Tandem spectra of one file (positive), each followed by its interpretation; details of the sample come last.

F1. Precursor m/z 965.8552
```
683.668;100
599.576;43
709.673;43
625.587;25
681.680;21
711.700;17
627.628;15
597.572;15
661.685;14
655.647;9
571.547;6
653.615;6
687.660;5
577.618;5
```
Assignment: Ion formula probably C61H114NaO6+. This scan alone may not settle the call. Eluted at 1775 s.

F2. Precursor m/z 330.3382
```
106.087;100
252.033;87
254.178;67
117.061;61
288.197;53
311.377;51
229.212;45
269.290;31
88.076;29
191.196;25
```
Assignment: Ion formula C20H44NO2+; adduct and structure open. Some main peaks are unassigned, so the spectrum may be mixed. Eluted at 1776 s.

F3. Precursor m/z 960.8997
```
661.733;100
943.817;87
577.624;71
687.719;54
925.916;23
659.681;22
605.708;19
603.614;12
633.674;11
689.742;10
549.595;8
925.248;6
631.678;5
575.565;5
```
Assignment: Ion formula probably C61H118NO6+. Eluted at 1772 s.

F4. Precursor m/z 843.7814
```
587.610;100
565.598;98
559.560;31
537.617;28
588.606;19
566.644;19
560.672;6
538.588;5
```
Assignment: Ion formula probably C53H104NaO5+. Another ion of the same compound would help confirm this. Eluted at 1771 s.

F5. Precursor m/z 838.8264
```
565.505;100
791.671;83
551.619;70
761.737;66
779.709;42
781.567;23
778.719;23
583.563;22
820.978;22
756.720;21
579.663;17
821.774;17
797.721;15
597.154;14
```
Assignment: Ion formula probably C53H108NO5+. This scan alone may not settle the call. Eluted at 1773 s.

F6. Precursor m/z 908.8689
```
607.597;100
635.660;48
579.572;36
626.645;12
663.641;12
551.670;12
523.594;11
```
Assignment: Ion formula C57H114NO6+; adduct and structure open. This scan alone may not settle the call. Eluted at 1782 s.

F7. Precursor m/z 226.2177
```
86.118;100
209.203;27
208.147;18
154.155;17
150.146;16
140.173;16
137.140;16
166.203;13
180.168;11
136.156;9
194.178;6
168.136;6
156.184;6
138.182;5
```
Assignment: Ion formula probably C14H28NO+. This scan alone may not settle the call. Some main peaks are unassigned, so the spectrum may be mixed. Eluted at 1778 s.

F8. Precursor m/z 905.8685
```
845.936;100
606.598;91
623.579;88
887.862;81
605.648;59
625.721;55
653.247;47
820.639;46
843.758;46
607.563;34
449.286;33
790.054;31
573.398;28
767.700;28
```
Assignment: Ion formula probably C57H113N2O5+. Another ion of the same compound would help confirm this. Eluted at 1770 s.

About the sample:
Organism: Homo sapiens
Acquired on: LTQ Orbitrap Velos
Study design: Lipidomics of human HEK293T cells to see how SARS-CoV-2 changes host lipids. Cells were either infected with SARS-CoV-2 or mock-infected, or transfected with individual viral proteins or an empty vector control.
Sample metadata: treatment: viral protein NSP6 plasmid; strain: HEK293T; time: 48 h; material: cells
Study: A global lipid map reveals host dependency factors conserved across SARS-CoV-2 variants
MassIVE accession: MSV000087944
